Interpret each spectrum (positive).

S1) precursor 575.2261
strong (>30%): 337.1050 261.1086 [C13H18NaO4+]
medium (5-30%): 338.1071 262.1102 365.1370 [C22H21O5+] 227.1298 313.2772 557.3453 573.3377
weak (<5%): 367.2263 [C24H31O3+] 339.1171 [C18H20NaO5+] 371.2390 229.1423 [C12H21O4+] 231.1219 [C11H19O5+] 556.3201
Which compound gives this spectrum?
Ion formula probably C31H36NaO9+. (p = 0.60). Elutes at 5.8 min.

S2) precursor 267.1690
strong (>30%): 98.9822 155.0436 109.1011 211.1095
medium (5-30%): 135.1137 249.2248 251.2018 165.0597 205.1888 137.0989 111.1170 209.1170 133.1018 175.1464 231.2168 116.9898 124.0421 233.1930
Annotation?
Fragments with one fitting formula: 111.1170 C8H15+, 109.1011 C8H13+. Formula: undetermined. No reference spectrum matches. Elutes at 5.9 min.

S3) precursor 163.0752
strong (>30%): 163.0753 [precursor] 105.0325 [C7H5O+ loss of C3H6O]
weak (<5%): 106.0363 84.9613 125.0359 84.9997 143.9986 97.9879 95.0818 122.1036 127.0758 92.0190
Best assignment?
Ion formula probably C10H11O2+. (p = 0.68). Elutes at 6.0 min.
Structure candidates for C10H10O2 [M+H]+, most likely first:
- 1-hexa-1,3,5-triynoxybutan-2-ol, C#CC#CC#COCC(O)CC, p=0.30
- 1-(7-methoxycyclohepta-1,3,4,6-tetraen-1-yl)ethanone, COC1=CC=C=CC=C1C(C)=O, p=0.11
- Benzoylacetone, CC(=O)CC(=O)c1ccccc1, p=0.08
- Allyl benzoate, C=CCOC(=O)c1ccccc1, p=0.05
- not listed, p=0.46

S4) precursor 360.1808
strong (>30%): 163.0751 [C10H11O2+ loss of C10H15NO3] 105.0323 [C7H5O+]
medium (5-30%): 164.0782
Best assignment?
Ion formula probably C20H26NO5+. This scan alone may not settle the call. (p = 0.90). Elutes at 6.0 min.

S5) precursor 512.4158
strong (>30%): 512.4171 [precursor] 495.3890 [C26H55O8+ loss of NH3] 133.0851 [C6H13O3+]
medium (5-30%): 177.1111 [C8H17O4+] 89.0581 496.3928 199.1253 327.2017 [C14H31O8+ loss of C12H27N] 247.2040 [C17H27O+] 221.1370 [C10H21O5+] 121.0639 [C8H9O+] 301.2742 497.3941 113.1293 87.0427 497.3398 245.1400 510.3537
Identity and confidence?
Ion C26H58NO8+, likely [M+NH4]+ of C26H54O8; structure open. (p = 0.74). Elutes at 6.4 min.
Structure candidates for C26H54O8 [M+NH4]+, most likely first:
- Dodecylheptaglycol, CCCCCCCCCCCCOCCOCCOCCOCCOCCOCCOCCO, p=0.38
- not listed, p=0.62

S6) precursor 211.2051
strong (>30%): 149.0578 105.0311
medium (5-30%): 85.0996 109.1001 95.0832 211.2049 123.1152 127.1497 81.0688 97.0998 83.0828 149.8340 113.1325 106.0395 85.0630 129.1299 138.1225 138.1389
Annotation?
Composition C14H27O+; not identified further. This scan alone may not settle the call. Much of the strong signal is not assigned to this ion. Elutes at 7.1 min.

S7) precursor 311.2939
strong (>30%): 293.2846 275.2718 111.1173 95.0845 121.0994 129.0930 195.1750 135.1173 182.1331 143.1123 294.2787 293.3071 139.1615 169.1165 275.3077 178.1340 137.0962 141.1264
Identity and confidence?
Composition C20H39O2+; not identified further. Much of the strong signal is not assigned to this ion. Elutes at 7.1 min.

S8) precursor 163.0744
strong (>30%): 163.0742 [precursor] 105.0321 [C7H5O+ loss of C3H6O]
medium (5-30%): 87.9814 78.0566
What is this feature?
Ion C10H11O2+, likely [M+H]+ of C10H10O2; structure open. This scan alone may not settle the call. (p = 0.76). Elutes at 7.1 min.
Structure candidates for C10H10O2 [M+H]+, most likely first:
- Benzoylacetone, CC(=O)CC(=O)c1ccccc1, p=0.31
- [6-(2-methoxyethenyl)cyclohexa-2,4-dien-1-ylidene]methanone, COC=CC1C=CC=CC1=C=O, p=0.10
- Allyl benzoate, C=CCOC(=O)c1ccccc1, p=0.10
- not listed, p=0.49

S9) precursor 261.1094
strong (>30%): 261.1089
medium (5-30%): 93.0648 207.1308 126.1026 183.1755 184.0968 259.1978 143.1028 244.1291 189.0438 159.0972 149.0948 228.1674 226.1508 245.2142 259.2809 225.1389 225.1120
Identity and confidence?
Composition C13H18NaO4+; not identified further. This ion alone may not settle the call. Elutes at 7.1 min.

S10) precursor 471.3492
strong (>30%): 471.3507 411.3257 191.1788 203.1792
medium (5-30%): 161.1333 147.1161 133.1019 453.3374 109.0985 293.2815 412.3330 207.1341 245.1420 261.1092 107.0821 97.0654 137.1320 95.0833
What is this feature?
Losses from the precursor: H2O to 453.3374, C2H4O2 to 411.3257. Fragments with one fitting formula: 147.1161 C11H15+, 137.1320 C10H17+, 97.0654 C6H9O+. Formula: undetermined. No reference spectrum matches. Elutes at 7.3 min.

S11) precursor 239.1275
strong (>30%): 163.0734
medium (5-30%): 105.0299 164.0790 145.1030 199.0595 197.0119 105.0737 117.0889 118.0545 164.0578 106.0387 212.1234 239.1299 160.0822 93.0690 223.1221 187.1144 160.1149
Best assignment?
Ion C13H19O4+, likely [M+H]+ of C13H18O4; structure open. Much of the strong signal is not assigned to this ion. Elutes at 7.6 min.

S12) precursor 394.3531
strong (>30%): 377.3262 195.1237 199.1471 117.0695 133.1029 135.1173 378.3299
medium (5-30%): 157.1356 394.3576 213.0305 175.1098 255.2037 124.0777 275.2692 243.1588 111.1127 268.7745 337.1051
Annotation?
Losses from the precursor: NH3 to 377.3262. Fragments with one fitting formula: 117.0695 C9H9+. Formula: undetermined. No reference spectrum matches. Elutes at 7.6 min.

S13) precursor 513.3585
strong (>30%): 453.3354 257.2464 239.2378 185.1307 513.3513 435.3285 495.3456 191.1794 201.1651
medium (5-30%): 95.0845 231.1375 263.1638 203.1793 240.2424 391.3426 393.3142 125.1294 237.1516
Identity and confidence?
Composition C32H49O5+; not identified further. Elutes at 7.7 min.

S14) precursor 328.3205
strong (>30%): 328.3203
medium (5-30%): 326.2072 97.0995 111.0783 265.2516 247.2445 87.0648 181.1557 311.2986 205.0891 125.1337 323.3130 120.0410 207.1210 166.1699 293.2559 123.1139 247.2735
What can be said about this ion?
Ion formula probably C20H42NO2+. Elutes at 8.0 min.

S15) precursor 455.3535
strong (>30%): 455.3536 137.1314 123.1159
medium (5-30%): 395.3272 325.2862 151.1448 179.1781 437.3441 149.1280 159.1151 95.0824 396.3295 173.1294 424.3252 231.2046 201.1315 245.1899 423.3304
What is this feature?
Fragments with one fitting formula: 137.1314 C10H17+, 123.1159 C9H15+. Formula: undetermined. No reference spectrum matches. Elutes at 8.0 min.

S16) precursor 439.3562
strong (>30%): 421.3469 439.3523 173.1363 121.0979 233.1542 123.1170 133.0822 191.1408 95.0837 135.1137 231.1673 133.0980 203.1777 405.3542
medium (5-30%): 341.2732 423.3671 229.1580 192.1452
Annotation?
Ion formula probably C30H47O2+. Much of the strong signal is not assigned to this ion. Elutes at 8.0 min.

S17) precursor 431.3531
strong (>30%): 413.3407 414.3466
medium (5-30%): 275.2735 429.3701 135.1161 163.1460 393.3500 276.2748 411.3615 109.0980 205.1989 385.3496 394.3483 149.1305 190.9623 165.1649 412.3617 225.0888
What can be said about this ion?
Composition C28H47O3+; not identified further. Elutes at 8.1 min.

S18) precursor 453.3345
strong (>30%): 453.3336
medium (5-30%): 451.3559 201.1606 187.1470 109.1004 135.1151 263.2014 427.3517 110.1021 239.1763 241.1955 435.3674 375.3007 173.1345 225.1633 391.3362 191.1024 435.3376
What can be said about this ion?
Composition C28H46NaO3+; not identified further. This ion alone may not settle the call. Elutes at 8.1 min.

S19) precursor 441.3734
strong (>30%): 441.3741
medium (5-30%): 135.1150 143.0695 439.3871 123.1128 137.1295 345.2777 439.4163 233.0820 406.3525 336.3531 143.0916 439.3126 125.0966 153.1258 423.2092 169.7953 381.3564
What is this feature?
Ion formula probably C30H49O2+. Elutes at 8.2 min.

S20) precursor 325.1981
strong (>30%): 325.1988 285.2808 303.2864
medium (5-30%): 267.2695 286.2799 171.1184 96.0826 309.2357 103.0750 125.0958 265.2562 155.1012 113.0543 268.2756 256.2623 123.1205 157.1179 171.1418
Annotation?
Ion formula probably C16H30NaO5+. This scan alone may not settle the call. Much of the strong signal is not assigned to this ion. Elutes at 8.3 min.

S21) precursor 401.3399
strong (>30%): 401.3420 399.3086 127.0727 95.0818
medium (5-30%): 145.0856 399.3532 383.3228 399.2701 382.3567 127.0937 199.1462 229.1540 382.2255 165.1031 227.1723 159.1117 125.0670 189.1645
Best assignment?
Ion formula probably C27H45O2+. This scan alone may not settle the call. Much of the strong signal is not assigned to this ion. Elutes at 8.3 min.

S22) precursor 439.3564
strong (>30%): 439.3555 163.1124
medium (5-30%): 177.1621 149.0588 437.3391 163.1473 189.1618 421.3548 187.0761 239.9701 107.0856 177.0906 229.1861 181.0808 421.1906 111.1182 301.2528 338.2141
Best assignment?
Ion formula probably C30H47O2+. This scan alone may not settle the call. Elutes at 8.4 min.

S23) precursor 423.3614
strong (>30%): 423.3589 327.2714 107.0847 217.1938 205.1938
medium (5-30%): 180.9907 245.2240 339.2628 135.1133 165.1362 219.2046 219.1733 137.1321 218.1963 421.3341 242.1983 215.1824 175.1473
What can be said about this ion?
Ion formula probably C30H47O+. This scan alone may not settle the call. Much of the strong signal is not assigned to this ion. Elutes at 8.5 min.

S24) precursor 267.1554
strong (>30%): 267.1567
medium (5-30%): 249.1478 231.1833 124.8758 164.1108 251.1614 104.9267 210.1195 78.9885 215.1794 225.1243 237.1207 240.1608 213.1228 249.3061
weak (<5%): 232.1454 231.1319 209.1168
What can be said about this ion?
Losses from the precursor: 2 H2O to 231.1319, 3 H2O to 213.1228. Formula: undetermined. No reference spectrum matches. Elutes at 8.8 min.

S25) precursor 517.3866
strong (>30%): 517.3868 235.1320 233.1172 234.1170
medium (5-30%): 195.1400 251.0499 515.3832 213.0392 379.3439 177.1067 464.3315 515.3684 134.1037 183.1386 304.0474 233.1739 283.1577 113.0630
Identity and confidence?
Formula: undetermined. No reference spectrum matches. Elutes at 9.0 min.

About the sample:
Organism: Homo sapiens
Mass spectrometer: maXis
Preparation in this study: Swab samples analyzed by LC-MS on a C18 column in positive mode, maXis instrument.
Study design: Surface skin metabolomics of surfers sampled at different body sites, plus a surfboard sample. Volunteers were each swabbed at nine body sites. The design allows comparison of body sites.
Material: skin swab, hand
Method: C18 column, positive mode, maXis
Study: Surferbiome London
Accession: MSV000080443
